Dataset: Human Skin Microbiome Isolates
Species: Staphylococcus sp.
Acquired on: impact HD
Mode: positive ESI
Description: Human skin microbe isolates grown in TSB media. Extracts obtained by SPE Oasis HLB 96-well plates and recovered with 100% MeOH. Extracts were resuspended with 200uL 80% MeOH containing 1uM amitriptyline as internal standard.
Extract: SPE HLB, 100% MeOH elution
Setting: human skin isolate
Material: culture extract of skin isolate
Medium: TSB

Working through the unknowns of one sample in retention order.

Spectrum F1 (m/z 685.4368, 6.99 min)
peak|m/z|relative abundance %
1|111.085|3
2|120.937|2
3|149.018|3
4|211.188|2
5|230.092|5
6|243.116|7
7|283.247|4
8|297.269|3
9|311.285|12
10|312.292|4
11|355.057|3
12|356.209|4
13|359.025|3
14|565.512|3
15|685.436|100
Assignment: Ion formula C42H63NaO4P+; adduct and structure open. Another ion of the same compound would help confirm this.

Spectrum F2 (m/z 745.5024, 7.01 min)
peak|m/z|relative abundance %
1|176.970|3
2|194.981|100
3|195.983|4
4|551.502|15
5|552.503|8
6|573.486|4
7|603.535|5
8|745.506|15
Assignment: Tentative composition C40H74O10P+. This spectrum alone may not be enough to confirm it. Some main peaks are unassigned, so the spectrum may be mixed.

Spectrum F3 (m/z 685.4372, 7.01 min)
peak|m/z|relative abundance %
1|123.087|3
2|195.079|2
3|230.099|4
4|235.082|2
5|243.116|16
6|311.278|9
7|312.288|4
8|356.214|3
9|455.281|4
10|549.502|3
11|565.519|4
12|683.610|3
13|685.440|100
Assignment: Ion formula C42H63NaO4P+; adduct and structure open. Another ion of the same compound would help confirm this.

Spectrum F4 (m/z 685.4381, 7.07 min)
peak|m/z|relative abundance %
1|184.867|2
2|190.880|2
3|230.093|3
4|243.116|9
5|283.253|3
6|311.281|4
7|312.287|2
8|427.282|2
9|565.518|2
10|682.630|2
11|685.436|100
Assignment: Tentative composition C37H67O7P2+. A better scan would help confirm this.

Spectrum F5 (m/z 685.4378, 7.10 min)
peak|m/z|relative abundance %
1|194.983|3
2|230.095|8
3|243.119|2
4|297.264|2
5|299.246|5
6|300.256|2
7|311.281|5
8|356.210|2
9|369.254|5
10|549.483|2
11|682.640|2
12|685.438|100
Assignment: Tentative composition C37H67O7P2+. A better scan would help confirm this.

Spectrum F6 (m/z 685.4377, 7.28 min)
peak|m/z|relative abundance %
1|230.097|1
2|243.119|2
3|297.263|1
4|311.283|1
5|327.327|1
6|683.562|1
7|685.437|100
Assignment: Tentative composition C37H67O7P2+. A better scan would help confirm this.

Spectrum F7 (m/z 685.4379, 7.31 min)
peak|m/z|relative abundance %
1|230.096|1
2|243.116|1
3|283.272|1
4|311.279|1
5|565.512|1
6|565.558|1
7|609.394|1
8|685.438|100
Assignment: Tentative composition C37H67O7P2+. A better scan would help confirm this.

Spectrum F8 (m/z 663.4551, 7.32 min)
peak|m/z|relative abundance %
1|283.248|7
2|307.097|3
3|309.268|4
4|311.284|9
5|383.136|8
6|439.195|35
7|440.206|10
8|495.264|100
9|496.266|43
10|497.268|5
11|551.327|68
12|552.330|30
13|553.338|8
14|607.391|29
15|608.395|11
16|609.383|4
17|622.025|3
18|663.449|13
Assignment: [M+H]+ of C42H63O4P, probably Tris(2,4-di-tert-butylphenyl)phosphate, CC(C)(C)c1ccc(OP(=O)(Oc2ccc(C(C)(C)C)cc2C(C)(C)C)Oc2ccc(C(C)(C)C)cc2C(C)(C)C)c(C(C)(C)C)c1.

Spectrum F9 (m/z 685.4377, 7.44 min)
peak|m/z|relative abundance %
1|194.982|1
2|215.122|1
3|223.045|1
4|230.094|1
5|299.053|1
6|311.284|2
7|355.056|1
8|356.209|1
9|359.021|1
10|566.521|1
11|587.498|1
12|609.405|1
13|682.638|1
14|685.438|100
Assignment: Ion formula C42H63NaO4P+; adduct and structure open. Another ion of the same compound would help confirm this.

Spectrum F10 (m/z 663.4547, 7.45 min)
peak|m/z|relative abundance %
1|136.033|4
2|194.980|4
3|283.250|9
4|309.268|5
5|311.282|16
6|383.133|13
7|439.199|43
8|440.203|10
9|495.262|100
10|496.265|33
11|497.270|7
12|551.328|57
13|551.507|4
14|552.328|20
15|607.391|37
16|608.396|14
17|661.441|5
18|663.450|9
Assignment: Ion formula C42H64O4P+; adduct and structure open. A better scan would help confirm this.

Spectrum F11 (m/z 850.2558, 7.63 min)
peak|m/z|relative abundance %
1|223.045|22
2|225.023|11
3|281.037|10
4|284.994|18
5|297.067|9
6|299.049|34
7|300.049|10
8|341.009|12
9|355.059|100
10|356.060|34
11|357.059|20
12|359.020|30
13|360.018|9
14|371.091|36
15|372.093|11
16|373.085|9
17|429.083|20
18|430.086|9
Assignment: Tentative composition C42H44NO18+. Another ion of the same compound would help confirm this. Estimated probability 0.76.
Peak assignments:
223.045: C7H11O8+
284.994: C3H9O15+
371.091: C23H15O5+
429.083: C21H17O10+

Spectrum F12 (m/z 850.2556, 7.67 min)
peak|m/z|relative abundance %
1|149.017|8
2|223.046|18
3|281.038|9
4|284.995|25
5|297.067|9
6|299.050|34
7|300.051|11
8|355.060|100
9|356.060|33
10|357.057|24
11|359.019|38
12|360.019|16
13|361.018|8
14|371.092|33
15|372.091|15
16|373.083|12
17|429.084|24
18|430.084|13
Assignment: Tentative composition C42H44NO18+. Another ion of the same compound would help confirm this. Estimated probability 0.76.
Peak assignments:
356.060: C11H16O13+•
360.019: C12H10NO12+
371.092: C23H15O5+
429.084: C24H15NO7+•

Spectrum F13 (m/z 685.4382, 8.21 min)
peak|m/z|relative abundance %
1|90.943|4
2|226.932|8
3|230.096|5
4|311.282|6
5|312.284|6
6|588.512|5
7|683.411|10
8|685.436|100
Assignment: Ion formula C42H63NaO4P+; adduct and structure open. Another ion of the same compound would help confirm this.

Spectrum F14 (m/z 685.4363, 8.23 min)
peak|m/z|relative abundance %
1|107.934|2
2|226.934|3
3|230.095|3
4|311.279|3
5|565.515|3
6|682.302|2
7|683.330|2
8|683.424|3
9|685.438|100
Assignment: Ion formula C42H63NaO4P+; adduct and structure open. Another ion of the same compound would help confirm this.

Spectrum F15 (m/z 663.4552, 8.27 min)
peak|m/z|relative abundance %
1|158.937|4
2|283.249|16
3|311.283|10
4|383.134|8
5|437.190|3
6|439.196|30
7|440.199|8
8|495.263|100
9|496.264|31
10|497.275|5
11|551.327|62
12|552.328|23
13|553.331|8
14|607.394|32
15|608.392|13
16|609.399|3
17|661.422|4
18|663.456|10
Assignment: Ion formula C42H64O4P+; adduct and structure open. A better scan would help confirm this.

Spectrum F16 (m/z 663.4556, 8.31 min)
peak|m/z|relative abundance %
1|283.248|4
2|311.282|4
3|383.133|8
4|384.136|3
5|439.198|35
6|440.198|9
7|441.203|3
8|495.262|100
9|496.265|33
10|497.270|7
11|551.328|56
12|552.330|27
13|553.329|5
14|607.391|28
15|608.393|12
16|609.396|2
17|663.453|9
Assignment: Ion formula C42H64O4P+; adduct and structure open. A better scan would help confirm this.

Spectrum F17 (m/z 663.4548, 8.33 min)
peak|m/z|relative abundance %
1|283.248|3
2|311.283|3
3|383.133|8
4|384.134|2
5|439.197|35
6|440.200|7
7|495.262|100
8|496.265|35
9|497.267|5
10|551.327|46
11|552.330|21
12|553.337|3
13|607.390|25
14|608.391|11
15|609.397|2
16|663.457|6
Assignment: Ion formula C42H64O4P+; adduct and structure open. A better scan would help confirm this.

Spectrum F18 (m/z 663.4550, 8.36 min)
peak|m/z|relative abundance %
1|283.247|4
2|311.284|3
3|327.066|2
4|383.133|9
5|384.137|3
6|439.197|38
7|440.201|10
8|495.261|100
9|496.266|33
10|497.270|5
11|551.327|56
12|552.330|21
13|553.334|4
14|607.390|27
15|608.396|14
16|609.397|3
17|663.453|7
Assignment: Ion formula C42H64O4P+; adduct and structure open. A better scan would help confirm this.

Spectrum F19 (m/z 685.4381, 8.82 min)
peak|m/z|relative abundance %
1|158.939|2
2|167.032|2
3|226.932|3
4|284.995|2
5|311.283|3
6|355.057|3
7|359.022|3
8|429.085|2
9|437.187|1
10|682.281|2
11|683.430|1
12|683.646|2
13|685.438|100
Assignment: Tentative composition C42H63NaO4P+. Another ion of the same compound would help confirm this.

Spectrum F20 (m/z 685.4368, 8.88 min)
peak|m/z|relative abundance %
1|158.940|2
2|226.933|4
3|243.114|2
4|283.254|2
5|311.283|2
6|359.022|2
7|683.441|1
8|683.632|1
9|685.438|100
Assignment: Ion formula C42H63NaO4P+; adduct and structure open. Another ion of the same compound would help confirm this.

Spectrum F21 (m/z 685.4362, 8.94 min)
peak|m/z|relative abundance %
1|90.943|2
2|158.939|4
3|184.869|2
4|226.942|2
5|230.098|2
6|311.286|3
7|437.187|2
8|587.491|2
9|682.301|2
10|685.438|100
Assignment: Tentative composition C42H63NaO4P+. Another ion of the same compound would help confirm this.

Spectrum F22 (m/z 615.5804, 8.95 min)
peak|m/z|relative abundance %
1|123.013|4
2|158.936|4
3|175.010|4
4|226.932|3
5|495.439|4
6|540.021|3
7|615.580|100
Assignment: Tentative composition C38H76N2NaO2+. A better scan would help confirm this.

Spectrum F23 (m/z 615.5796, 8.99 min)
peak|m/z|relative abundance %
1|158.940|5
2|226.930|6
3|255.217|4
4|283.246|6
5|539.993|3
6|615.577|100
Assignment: Tentative composition C38H76N2NaO2+. A better scan would help confirm this.

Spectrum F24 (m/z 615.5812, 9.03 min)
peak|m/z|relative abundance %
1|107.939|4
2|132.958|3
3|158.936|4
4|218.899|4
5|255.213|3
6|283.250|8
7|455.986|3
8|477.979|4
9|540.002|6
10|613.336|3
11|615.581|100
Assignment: Likely inorganic or metal-containing ion. A better scan would help confirm this. Estimated probability 0.78.

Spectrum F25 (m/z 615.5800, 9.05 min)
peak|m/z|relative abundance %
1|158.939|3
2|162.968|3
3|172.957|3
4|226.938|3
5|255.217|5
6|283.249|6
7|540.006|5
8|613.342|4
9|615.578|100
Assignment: Likely inorganic or metal-containing ion. A better scan would help confirm this. Estimated probability 0.78.
